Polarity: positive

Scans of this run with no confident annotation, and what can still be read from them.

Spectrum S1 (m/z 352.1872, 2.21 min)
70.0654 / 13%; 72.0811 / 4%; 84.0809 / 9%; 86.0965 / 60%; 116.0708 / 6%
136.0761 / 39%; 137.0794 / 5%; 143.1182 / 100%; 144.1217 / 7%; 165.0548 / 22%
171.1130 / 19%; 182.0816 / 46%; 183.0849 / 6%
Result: Tentatively Gly-Ile-Tyr, CCC(C)C(NC(=O)CN)C(=O)NC(Cc1ccc(O)cc1)C(=O)O or a related isomer (C17H25N3O5, [M+H]+).
Peak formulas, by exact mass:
  m/z 182.0816 C9H12NO3+
  m/z 171.1130 C8H15N2O2+
  m/z 165.0548 C9H9O3+
  m/z 143.1182 C7H15N2O+
  m/z 136.0761 C8H10NO+
  m/z 116.0708 C5H10NO2+
  m/z 86.0965 C5H12N+
  m/z 84.0809 C5H10N+
  m/z 72.0811 C4H10N+
  m/z 70.0654 C4H8N+
Possible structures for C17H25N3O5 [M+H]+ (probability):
  Gly-Leu-Tyr, CC(C)CC(NC(=O)CN)C(=O)NC(Cc1ccc(O)cc1)C(=O)O (0.20)
  Gly-Ile-Tyr, CCC(C)C(NC(=O)CN)C(=O)NC(Cc1ccc(O)cc1)C(=O)O (0.12)
  other (0.68)

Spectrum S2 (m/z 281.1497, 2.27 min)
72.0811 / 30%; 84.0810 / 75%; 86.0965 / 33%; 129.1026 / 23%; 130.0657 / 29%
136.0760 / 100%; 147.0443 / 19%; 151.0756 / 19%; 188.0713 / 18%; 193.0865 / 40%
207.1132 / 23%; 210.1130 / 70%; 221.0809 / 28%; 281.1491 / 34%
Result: Tentative composition C14H21N2O4+. Likely class: Carboxylic acids and derivatives.
Peak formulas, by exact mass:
  m/z 281.1491 C14H21N2O4+ precursor
  m/z 221.0809 C12H13O4+ (C2H8N2 lost)
  m/z 210.1130 C11H16NO3+ (C3H5NO lost)
  m/z 207.1132 C11H15N2O2+ (C3H6O2 lost)
  m/z 193.0865 C11H13O3+ (C3H8N2O lost)
  m/z 188.0713 C11H10NO2+ (C3H11NO2 lost)
  m/z 151.0756 C9H11O2+
  m/z 147.0443 C9H7O2+
  m/z 136.0760 C8H10NO+
  m/z 130.0657 C9H8N+
  m/z 129.1026 C6H13N2O+
  m/z 86.0965 C5H12N+
  m/z 84.0810 C5H10N+
  m/z 72.0811 C4H10N+

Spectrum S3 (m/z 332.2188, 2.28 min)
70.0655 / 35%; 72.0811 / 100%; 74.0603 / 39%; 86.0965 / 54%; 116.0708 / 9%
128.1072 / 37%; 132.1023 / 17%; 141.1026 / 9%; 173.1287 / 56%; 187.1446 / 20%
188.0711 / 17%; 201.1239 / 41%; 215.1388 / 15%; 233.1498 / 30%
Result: Likely formula C15H29N3O5 ([M+H]+, ion C15H30N3O5+).
Peak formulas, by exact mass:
  m/z 233.1498 C10H21N2O4+ (C5H9NO lost)
  m/z 215.1388 C10H19N2O3+
  m/z 201.1239 C9H17N2O3+
  m/z 187.1446 C9H19N2O2+
  m/z 173.1287 C8H17N2O2+
  m/z 141.1026 C7H13N2O+
  m/z 132.1023 C6H14NO2+
  m/z 128.1072 C7H14NO+
  m/z 116.0708 C5H10NO2+
  m/z 86.0965 C5H12N+
  m/z 74.0603 C3H8NO+
  m/z 72.0811 C4H10N+
  m/z 70.0655 C4H8N+
Possible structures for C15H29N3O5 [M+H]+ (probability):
  Leu-Thr-Val, CC(C)CC(N)C(=O)NC(C(=O)NC(C(=O)O)C(C)C)C(C)O (0.07)
  Val-Thr-Leu, CC(C)CC(NC(=O)C(NC(=O)C(N)C(C)C)C(C)O)C(=O)O (0.07)
  other (0.86)

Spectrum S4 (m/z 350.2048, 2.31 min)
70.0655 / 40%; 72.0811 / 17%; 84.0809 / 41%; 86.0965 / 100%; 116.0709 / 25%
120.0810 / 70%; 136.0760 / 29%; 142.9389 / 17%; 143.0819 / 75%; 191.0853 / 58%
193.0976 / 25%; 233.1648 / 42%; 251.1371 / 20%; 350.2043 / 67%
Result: Likely formula C16H29N3O4 ([M+Na]+, ion C16H29N3NaO4+). Another ion of the same compound would help confirm this.
Peak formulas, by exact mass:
  m/z 350.2043 C16H29N3NaO4+ precursor
  m/z 251.1371 C11H20N2NaO3+ (C5H9NO lost)
  m/z 233.1648 C14H21N2O+
  m/z 193.0976 C10H13N2O2+
  m/z 191.0853 C15H11+
  m/z 143.0819 C6H11N2O2+
  m/z 136.0760 C8H10NO+
  m/z 120.0810 C8H10N+
  m/z 116.0709 C5H10NO2+
  m/z 86.0965 C5H12N+
  m/z 84.0809 C5H10N+
  m/z 72.0811 C4H10N+
  m/z 70.0655 C4H8N+

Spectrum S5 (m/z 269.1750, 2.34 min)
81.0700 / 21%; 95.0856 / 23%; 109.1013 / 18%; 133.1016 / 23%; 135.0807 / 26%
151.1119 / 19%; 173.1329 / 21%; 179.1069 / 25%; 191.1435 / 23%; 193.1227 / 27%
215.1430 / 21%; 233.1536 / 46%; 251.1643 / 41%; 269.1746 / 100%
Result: Neutral losses: H2O to 251.1643, 2 H2O to 233.1536, 3 H2O to 215.1430. Small ions: 151.1119 C10H15O+, 135.0807 C9H11O+, 133.1016 C10H13+, 109.1013 C8H13+, 95.0856 C7H11+, 81.0700 C6H9+.

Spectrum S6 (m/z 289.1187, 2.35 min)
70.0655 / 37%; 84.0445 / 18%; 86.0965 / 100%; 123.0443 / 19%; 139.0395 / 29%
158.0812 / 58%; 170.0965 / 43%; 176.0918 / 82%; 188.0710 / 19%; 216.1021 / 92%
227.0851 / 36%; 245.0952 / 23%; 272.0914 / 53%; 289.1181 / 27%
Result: [M+H]+ of C15H16N2O4; best candidate, uncertain: O=C(O)CCC1NC(C(=O)O)Cc2c1[nH]c1ccccc21. This scan alone may not settle the call.
Peak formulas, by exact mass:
  m/z 289.1181 C15H17N2O4+ precursor
  m/z 272.0914 C15H14NO4+ (NH3 lost)
  m/z 216.1021 C13H14NO2+ (C2H3NO2 lost)
  m/z 188.0710 C11H10NO2+
  m/z 170.0965 C12H12N+
  m/z 158.0812 C7H12NO3+
  m/z 139.0395 C7H7O3+
  m/z 123.0443 C7H7O2+
  m/z 86.0965 C5H12N+
  m/z 84.0445 C4H6NO+
  m/z 70.0655 C4H8N+
Possible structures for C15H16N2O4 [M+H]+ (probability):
  O=C(O)CCC1NC(C(=O)O)Cc2c1[nH]c1ccccc21 (0.67)
  O=C(O)CCC1(C(=O)O)NCCc2c1[nH]c1ccccc21 (0.03)
  other (0.30)

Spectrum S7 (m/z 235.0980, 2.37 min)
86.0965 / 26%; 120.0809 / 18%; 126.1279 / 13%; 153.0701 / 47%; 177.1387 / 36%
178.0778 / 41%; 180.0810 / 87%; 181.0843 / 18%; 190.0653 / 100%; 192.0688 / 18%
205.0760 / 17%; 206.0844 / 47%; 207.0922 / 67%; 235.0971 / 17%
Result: Likely formula C14H10N4 ([M+H]+, ion C14H11N4+).

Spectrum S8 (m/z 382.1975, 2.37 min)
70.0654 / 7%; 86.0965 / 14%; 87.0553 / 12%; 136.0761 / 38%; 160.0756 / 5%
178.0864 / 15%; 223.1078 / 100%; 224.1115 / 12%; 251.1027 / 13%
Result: Tentatively Ser-Tyr-Ile, CCC(C)C(NC(=O)C(Cc1ccc(O)cc1)NC(=O)C(N)CO)C(=O)O or a related isomer (C18H27N3O6, [M+H]+). Likely class: Polypeptides.
Peak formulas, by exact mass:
  m/z 251.1027 C12H15N2O4+
  m/z 223.1078 C11H15N2O3+
  m/z 178.0864 C10H12NO2+
  m/z 160.0756 C10H10NO+
  m/z 136.0761 C8H10NO+
  m/z 87.0553 C3H7N2O+
  m/z 86.0965 C5H12N+
  m/z 70.0654 C4H8N+
Possible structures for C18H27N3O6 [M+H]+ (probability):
  Ser-Tyr-Ile, CCC(C)C(NC(=O)C(Cc1ccc(O)cc1)NC(=O)C(N)CO)C(=O)O (0.18)
  Ser-Tyr-Leu, CC(C)CC(NC(=O)C(Cc1ccc(O)cc1)NC(=O)C(N)CO)C(=O)O (0.13)
  other (0.69)

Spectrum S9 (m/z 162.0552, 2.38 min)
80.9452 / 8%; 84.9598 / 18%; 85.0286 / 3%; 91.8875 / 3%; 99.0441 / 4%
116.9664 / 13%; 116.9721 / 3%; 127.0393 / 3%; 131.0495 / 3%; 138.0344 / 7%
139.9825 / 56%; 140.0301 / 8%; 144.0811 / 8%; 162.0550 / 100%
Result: Tentative composition C9H8NO2+.

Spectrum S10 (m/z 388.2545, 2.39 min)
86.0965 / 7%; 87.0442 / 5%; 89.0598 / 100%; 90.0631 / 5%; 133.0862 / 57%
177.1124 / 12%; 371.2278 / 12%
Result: Likely Octaethylene glycol, OCCOCCOCCOCCOCCOCCOCCOCCO (C16H34O9, [M+NH4]+). Likely class: Organooxygen compounds.
Peak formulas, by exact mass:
  m/z 371.2278 C16H35O9+ (NH3 lost)
  m/z 177.1124 C8H17O4+ (piece *CCOCCOCCOCCO)
  m/z 133.0862 C6H13O3+ (piece *CCOCCOCCO)
  m/z 89.0598 C4H9O2+ (piece *CCOCCO)
  m/z 87.0442 C4H7O2+
Possible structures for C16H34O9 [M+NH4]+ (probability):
  Octaethylene glycol, OCCOCCOCCOCCOCCOCCOCCOCCO (0.89)
  other (0.11)

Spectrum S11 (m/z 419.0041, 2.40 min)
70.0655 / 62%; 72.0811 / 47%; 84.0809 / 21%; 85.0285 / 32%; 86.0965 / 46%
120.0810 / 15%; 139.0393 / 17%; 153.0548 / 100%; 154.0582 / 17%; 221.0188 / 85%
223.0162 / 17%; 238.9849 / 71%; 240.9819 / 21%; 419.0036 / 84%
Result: Small ions: 153.0548 C8H9O3+, 139.0393 C7H7O3+, 120.0810 C8H10N+, 86.0965 C5H12N+, 85.0285 C4H5O2+, 84.0809 C5H10N+, 72.0811 C4H10N+, 70.0655 C4H8N+.

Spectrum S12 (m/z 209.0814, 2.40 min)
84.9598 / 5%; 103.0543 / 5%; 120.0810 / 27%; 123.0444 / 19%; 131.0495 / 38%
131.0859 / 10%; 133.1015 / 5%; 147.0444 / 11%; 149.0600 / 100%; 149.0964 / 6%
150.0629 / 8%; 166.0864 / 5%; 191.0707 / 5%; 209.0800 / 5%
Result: Neutral losses: C2H4O2 to 149.0600. Tentative formulas, best first: C11H13O4+ (67% of fragment height). If C11H13O4+: main product ions: 191.0707 C11H11O3+, 149.0600 C9H9O2+, 147.0444 C9H7O2+, 131.0859 C10H11+, 131.0495 C9H7O+, 123.0444 C7H7O2+, 103.0543 C8H7+.

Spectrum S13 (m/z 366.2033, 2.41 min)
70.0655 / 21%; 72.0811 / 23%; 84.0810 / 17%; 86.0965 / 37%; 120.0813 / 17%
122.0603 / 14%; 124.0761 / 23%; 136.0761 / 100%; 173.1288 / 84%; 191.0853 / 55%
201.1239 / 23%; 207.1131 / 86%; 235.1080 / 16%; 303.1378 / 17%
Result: Likely formula C18H27N3O5 ([M+H]+, ion C18H28N3O5+).
Peak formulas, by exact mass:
  m/z 235.1080 C12H15N2O3+
  m/z 207.1131 C11H15N2O2+
  m/z 201.1239 C9H17N2O3+
  m/z 191.0853 C15H11+
  m/z 173.1288 C8H17N2O2+
  m/z 136.0761 C8H10NO+
  m/z 124.0761 C7H10NO+
  m/z 122.0603 C7H8NO+
  m/z 120.0813 C8H10N+
  m/z 86.0965 C5H12N+
  m/z 84.0810 C5H10N+
  m/z 72.0811 C4H10N+
  m/z 70.0655 C4H8N+
Possible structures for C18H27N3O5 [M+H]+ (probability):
  Ala-Tyr-Leu, CC(C)CC(NC(=O)C(Cc1ccc(O)cc1)NC(=O)C(C)N)C(=O)O (0.05)
  Ala-Tyr-Ile, CCC(C)C(NC(=O)C(Cc1ccc(O)cc1)NC(=O)C(C)N)C(=O)O (0.04)
  Tyr-Ala-Leu, CC(C)CC(NC(=O)C(C)NC(=O)C(N)Cc1ccc(O)cc1)C(=O)O (0.04)
  other (0.87)

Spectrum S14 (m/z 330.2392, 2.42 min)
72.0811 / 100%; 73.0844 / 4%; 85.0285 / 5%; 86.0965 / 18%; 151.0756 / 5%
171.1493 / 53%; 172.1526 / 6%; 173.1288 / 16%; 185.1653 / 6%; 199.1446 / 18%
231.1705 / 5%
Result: Likely formula C16H31N3O4 ([M+H]+, ion C16H32N3O4+).
Peak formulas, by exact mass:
  m/z 231.1705 C11H23N2O3+ (C5H9NO lost)
  m/z 199.1446 C10H19N2O2+
  m/z 185.1653 C10H21N2O+
  m/z 173.1288 C8H17N2O2+
  m/z 171.1493 C9H19N2O+
  m/z 151.0756 C9H11O2+
  m/z 86.0965 C5H12N+
  m/z 85.0285 C4H5O2+
  m/z 72.0811 C4H10N+
Possible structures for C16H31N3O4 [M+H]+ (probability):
  Val-Val-Leu, CC(C)CC(NC(=O)C(NC(=O)C(N)C(C)C)C(C)C)C(=O)O (0.29)
  Val-Val-Ile, CCC(C)C(NC(=O)C(NC(=O)C(N)C(C)C)C(C)C)C(=O)O (0.18)
  other (0.53)

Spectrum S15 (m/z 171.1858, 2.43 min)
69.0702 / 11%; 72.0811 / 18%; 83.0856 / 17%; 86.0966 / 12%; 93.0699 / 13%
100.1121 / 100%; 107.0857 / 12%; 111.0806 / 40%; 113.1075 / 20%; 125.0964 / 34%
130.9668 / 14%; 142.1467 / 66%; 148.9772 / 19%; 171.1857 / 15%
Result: Likely formula C10H22N2 ([M+H]+, ion C10H23N2+).
Peak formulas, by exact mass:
  m/z 171.1857 C10H23N2+ precursor
  m/z 113.1075 C6H13N2+ (C4H10 lost)
  m/z 100.1121 C6H14N+ (C4H9N lost)
  m/z 93.0699 C7H9+ (C3H14N2 lost)
  m/z 86.0966 C5H12N+ (C5H11N lost)
  m/z 83.0856 C6H11+ (C4H12N2 lost)
  m/z 72.0811 C4H10N+ (C6H13N lost)
  m/z 69.0702 C5H9+

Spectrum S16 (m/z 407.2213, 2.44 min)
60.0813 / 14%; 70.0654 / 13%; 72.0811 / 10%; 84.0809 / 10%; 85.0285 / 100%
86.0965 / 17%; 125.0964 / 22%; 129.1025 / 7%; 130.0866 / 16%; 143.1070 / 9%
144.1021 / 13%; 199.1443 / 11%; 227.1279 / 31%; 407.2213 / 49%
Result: Likely formula C18H34N2O6S ([M+H]+, ion C18H35N2O6S+).
Peak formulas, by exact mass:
  m/z 407.2213 C18H35N2O6S+ precursor
  m/z 227.1279 C12H19O4+
  m/z 199.1443 C10H19N2O2+
  m/z 144.1021 C7H14NO2+
  m/z 143.1070 C8H15O2+
  m/z 130.0866 C6H12NO2+
  m/z 129.1025 C6H13N2O+
  m/z 125.0964 C8H13O+
  m/z 86.0965 C5H12N+
  m/z 85.0285 C4H5O2+
  m/z 84.0809 C5H10N+
  m/z 72.0811 C4H10N+
  m/z 70.0654 C4H8N+
  m/z 60.0813 C3H10N+
Possible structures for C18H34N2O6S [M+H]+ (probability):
  CCCCCC(CC(=O)OC(CC(=O)[O-])C[N+](C)(C)C)SCC(N)C(=O)O (in silico) (0.19)
  other (0.81)

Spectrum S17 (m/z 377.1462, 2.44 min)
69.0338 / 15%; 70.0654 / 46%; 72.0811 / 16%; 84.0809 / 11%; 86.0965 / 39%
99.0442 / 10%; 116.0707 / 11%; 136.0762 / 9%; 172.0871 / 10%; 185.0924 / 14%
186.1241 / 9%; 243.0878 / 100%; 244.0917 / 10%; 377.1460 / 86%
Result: Likely Riboflavin, Cc1cc2nc3c(=O)[nH]c(=O)nc-3n(CC(O)C(O)C(O)CO)c2cc1C (C17H20N4O6, [M+H]+). Likely class: Pteridines and derivatives.
Peak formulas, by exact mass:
  m/z 377.1460 C17H21N4O6+ precursor
  m/z 243.0878 C12H11N4O2+ (piece *n1c2nc(=O)[nH]c(=O)c-2nc2cc(C)c(C)cc21)
  m/z 186.1241 C8H16N3O2+
  m/z 185.0924 C8H13N2O3+
  m/z 172.0871 C10H10N3+
  m/z 136.0762 C8H10NO+
  m/z 116.0707 C5H10NO2+
  m/z 99.0442 C5H7O2+
  m/z 86.0965 C5H12N+
  m/z 84.0809 C5H10N+
  m/z 72.0811 C4H10N+
  m/z 70.0654 C4H8N+
  m/z 69.0338 C4H5O+
Possible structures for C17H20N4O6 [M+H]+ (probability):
  Riboflavin, Cc1cc2nc3c(=O)[nH]c(=O)nc-3n(CC(O)C(O)C(O)CO)c2cc1C (0.78)
  Cc1cc2nc3[nH]c(=O)n(CC(O)C(O)C(O)CO)c(=O)c3nc2cc1C (0.04)
  other (0.18)

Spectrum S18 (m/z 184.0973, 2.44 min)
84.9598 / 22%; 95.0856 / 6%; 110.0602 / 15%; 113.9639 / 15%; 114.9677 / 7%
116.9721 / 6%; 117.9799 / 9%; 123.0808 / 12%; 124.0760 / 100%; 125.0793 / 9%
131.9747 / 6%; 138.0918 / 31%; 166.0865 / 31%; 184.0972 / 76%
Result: Likely formula C9H13NO3 ([M+H]+, ion C9H14NO3+).
Peak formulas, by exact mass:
  m/z 184.0972 C9H14NO3+ precursor
  m/z 166.0865 C9H12NO2+ (H2O lost)
  m/z 138.0918 C8H12NO+ (CH2O2 lost)
  m/z 124.0760 C7H10NO+ (C2H4O2 lost)
  m/z 123.0808 C8H11O+ (CH3NO2 lost)
  m/z 110.0602 C6H8NO+ (C3H6O2 lost)
  m/z 95.0856 C7H11+ (C2H3NO3 lost)
Possible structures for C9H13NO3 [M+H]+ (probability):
  CC1(C)OC(=O)C2C(=O)NCCC21 (0.07)
  O=C(O)CC12CCCN1C(=O)CC2 (in silico) (0.04)
  other (0.89)

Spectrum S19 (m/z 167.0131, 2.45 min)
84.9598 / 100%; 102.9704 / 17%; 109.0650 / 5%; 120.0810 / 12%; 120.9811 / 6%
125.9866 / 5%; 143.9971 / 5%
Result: Reads as calcium adduct ion (CaC5H7N2O2+).

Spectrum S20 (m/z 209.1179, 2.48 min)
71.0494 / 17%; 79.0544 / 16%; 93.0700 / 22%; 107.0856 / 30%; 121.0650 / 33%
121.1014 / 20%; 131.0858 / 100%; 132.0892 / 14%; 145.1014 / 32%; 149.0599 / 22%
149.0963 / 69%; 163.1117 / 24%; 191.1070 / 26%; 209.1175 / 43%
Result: Tentatively 12-hydroxyjasmonic acid, O=C(O)CC1CCC(=O)C1CC=CCCO or a related isomer (C12H18O4, [M+H-H2O]+).
Peak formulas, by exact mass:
  m/z 209.1175 C12H17O3+ precursor
  m/z 191.1070 C12H15O2+ (H2O lost)
  m/z 163.1117 C11H15O+ (CH2O2 lost)
  m/z 149.0963 C10H13O+ (C2H4O2 lost)
  m/z 149.0599 C9H9O2+ (C3H8O lost)
  m/z 145.1014 C11H13+ (CH2O2 + H2O lost)
  m/z 131.0858 C10H11+ (C2H6O3 lost)
  m/z 121.1014 C9H13+ (C3H4O3 lost)
  m/z 121.0650 C8H9O+ (C4H8O2 lost)
  m/z 107.0856 C8H11+
  m/z 93.0700 C7H9+
  m/z 79.0544 C6H7+
  m/z 71.0494 C4H7O+
Possible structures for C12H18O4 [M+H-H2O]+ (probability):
  12-hydroxyjasmonic acid, O=C(O)CC1CCC(=O)C1CC=CCCO (0.23)
  4'-hydroxyjasmonic acid, CC(O)C=CCC1C(=O)CCC1CC(=O)O (0.06)
  other (0.71)

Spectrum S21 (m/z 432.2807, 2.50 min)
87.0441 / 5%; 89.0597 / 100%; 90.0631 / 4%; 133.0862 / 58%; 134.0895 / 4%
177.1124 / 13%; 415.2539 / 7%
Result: Likely Nonaethylene glycol, OCCOCCOCCOCCOCCOCCOCCOCCOCCO (C18H38O10, [M+NH4]+). Likely class: Organooxygen compounds.
Peak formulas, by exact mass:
  m/z 415.2539 C18H39O10+ (NH3 lost)
  m/z 177.1124 C8H17O4+ (piece *CCOCCOCCOCCO)
  m/z 133.0862 C6H13O3+ (piece *CCOCCOCCO)
  m/z 89.0597 C4H9O2+ (piece *CCOCCO)
  m/z 87.0441 C4H7O2+
Possible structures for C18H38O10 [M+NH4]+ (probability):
  Nonaethylene glycol, OCCOCCOCCOCCOCCOCCOCCOCCOCCO (0.88)
  other (0.12)

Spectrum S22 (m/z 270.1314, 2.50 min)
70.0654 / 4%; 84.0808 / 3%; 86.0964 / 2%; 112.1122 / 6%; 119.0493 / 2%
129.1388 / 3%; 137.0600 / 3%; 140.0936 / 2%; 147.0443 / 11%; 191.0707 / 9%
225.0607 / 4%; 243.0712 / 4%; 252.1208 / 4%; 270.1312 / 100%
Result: [M+Na]+ of C11H21NO5; best candidate, uncertain: CCOC(=O)CCNC(=O)C(O)C(C)(C)CO. Likely class: Carboxylic acids and derivatives. Another ion of the same compound would help confirm this.
Peak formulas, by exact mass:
  m/z 270.1312 C11H21NNaO5+ precursor
  m/z 252.1208 C11H19NNaO4+ (H2O lost)
  m/z 147.0443 C9H7O2+
  m/z 137.0600 C8H9O2+
  m/z 119.0493 C8H7O+
  m/z 112.1122 C7H14N+
  m/z 86.0964 C5H12N+
  m/z 84.0808 C5H10N+
  m/z 70.0654 C4H8N+

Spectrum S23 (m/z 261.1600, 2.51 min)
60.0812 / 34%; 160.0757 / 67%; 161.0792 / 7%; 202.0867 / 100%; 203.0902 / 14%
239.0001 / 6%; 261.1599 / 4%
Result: Likely COC(=O)C(Cc1c[nH]c2ccccc12)[N+](C)(C)C (C15H21N2O2, [M]+). Likely class: Carboxylic acids and derivatives.
Peak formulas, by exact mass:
  m/z 261.1599 C15H21N2O2+ precursor
  m/z 202.0867 C12H12NO2+ (piece *C(Cc1c[nH]c2ccccc12)C(=O)OC)
  m/z 160.0757 C10H10NO+
  m/z 60.0812 C3H10N+ protonated trimethylamine
Possible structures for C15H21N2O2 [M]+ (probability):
  COC(=O)C(Cc1c[nH]c2ccccc12)[N+](C)(C)C (0.72)
  other (0.28)

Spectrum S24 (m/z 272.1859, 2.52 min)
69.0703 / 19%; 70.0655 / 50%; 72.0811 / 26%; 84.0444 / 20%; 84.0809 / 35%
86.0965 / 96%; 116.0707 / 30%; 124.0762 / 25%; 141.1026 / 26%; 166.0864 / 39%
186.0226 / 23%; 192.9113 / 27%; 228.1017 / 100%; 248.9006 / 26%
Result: Tentative composition C14H26NO4+.
Peak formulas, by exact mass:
  m/z 124.0762 C7H10NO+
  m/z 116.0707 C5H10NO2+
  m/z 86.0965 C5H12N+
  m/z 84.0809 C5H10N+
  m/z 84.0444 C4H6NO+
  m/z 72.0811 C4H10N+
  m/z 70.0655 C4H8N+
  m/z 69.0703 C5H9+
Possible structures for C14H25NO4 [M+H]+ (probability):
  CC(C)CC(NC(=O)OC(C)(C)C)C(=O)C1(C)CO1 (0.10)
  other (0.90)

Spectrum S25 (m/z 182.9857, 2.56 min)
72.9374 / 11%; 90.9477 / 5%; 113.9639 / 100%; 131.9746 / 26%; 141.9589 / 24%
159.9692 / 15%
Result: Reads as inorganic or metal-containing ion.

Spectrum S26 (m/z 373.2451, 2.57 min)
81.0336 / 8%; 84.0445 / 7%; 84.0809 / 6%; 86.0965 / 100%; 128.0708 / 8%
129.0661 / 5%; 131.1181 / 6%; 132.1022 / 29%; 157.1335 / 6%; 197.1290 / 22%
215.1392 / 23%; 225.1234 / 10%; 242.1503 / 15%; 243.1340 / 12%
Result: Tentatively Gln-Leu-Ile, CCC(C)C(NC(=O)C(CC(C)C)NC(=O)C(N)CCC(N)=O)C(=O)O or a related isomer (C17H32N4O5, [M+H]+). Likely class: Carboxylic acids and derivatives.
Peak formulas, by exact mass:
  m/z 243.1340 C11H19N2O4+
  m/z 242.1503 C11H20N3O3+
  m/z 225.1234 C11H17N2O3+
  m/z 215.1392 C10H19N2O3+
  m/z 197.1290 C10H17N2O2+
  m/z 157.1335 C8H17N2O+
  m/z 132.1022 C6H14NO2+
  m/z 131.1181 C6H15N2O+
  m/z 129.0661 C5H9N2O2+
  m/z 128.0708 C6H10NO2+
  m/z 86.0965 C5H12N+
  m/z 84.0809 C5H10N+
  m/z 84.0445 C4H6NO+
  m/z 81.0336 C5H5O+

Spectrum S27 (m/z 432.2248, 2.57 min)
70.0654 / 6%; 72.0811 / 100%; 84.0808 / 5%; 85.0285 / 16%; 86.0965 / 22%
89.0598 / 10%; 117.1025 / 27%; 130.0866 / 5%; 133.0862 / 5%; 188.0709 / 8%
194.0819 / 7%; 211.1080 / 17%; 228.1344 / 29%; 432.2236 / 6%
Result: [M+H]+ of C21H29N5O5; probably CC(C)C(N)C(=O)NC(CCC(N)=O)C(=O)NC(Cc1c[nH]c2ccccc12)C(=O)O or a near isomer. Likely class: Polypeptides.
Peak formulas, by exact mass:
  m/z 432.2236 C21H30N5O5+ precursor
  m/z 228.1344 C10H18N3O3+
  m/z 211.1080 C10H15N2O3+
  m/z 194.0819 C10H12NO3+
  m/z 188.0709 C11H10NO2+
  m/z 130.0866 C6H12NO2+
  m/z 117.1025 C5H13N2O+
  m/z 86.0965 C5H12N+
  m/z 85.0285 C4H5O2+
  m/z 84.0808 C5H10N+
  m/z 72.0811 C4H10N+
  m/z 70.0654 C4H8N+
Possible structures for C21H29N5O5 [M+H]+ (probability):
  CC(C)C(N)C(=O)NC(CCC(N)=O)C(=O)NC(Cc1c[nH]c2ccccc12)C(=O)O (0.72)
  other (0.28)

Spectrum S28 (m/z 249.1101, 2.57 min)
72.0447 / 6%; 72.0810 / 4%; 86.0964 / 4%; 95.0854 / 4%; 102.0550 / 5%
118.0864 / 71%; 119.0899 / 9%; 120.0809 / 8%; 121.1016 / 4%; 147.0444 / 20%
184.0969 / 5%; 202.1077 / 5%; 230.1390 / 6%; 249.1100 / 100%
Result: Small ions: 121.1016 C9H13+, 120.0809 C8H10N+, 118.0864 C5H12NO2+, 102.0550 C4H8NO2+, 95.0854 C7H11+, 86.0964 C5H12N+, 72.0810 C4H10N+, 72.0447 C3H6NO+.

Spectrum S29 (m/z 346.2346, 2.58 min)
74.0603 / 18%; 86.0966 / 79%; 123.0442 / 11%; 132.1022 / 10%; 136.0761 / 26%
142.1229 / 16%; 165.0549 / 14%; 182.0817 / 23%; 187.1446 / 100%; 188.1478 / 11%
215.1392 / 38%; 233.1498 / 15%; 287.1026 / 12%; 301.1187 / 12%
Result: Tentatively Thr-Leu-Ile, CCC(C)C(NC(=O)C(CC(C)C)NC(=O)C(N)C(C)O)C(=O)O or a related isomer (C16H31N3O5, [M+H]+). Likely class: Polypeptides.
Peak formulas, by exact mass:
  m/z 233.1498 C10H21N2O4+
  m/z 215.1392 C10H19N2O3+
  m/z 187.1446 C9H19N2O2+
  m/z 182.0817 C9H12NO3+
  m/z 165.0549 C9H9O3+
  m/z 142.1229 C8H16NO+
  m/z 136.0761 C8H10NO+
  m/z 132.1022 C6H14NO2+
  m/z 123.0442 C7H7O2+
  m/z 86.0966 C5H12N+
  m/z 74.0603 C3H8NO+
Possible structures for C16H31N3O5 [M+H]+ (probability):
  Thr-Ile-Ile, CCC(C)C(NC(=O)C(NC(=O)C(N)C(C)O)C(C)CC)C(=O)O (0.13)
  Thr-Ile-Leu, CCC(C)C(NC(=O)C(N)C(C)O)C(=O)NC(CC(C)C)C(=O)O (0.07)
  Thr-Leu-Ile, CCC(C)C(NC(=O)C(CC(C)C)NC(=O)C(N)C(C)O)C(=O)O (0.05)
  other (0.75)
